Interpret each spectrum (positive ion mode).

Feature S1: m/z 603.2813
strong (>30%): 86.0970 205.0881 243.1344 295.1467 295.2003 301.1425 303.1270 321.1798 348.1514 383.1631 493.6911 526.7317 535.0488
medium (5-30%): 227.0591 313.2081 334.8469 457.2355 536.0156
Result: By mass alone: 86.0970 C5H12N+. Often a marker: 86.0970 (leucine or isoleucine immonium); isomers are possible. Ranked ion formulas (unconfirmed): C33H39N4O7+, score 0.25. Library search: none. tR 7.9 min.

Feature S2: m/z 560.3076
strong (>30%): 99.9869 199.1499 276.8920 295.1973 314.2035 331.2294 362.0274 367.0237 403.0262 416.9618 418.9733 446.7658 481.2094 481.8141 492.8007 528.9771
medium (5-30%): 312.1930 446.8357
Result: Ion formula probably C27H46NO11+. This ion alone may not settle the call. Much of the strong signal is not assigned to this ion. tR 7.9 min.

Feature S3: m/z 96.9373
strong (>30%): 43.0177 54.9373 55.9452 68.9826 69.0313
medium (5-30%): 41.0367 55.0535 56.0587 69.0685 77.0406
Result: Formula: undetermined. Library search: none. tR 7.9 min.

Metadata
Organism: Homo sapiens
Mass spectrometer: 6545 Q-TOF LC/MS
Sample metadata: method: reversed-phase LC; dose: 5 uL injection
Dataset: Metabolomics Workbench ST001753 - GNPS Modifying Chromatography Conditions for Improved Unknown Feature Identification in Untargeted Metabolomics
Tags: GNPS
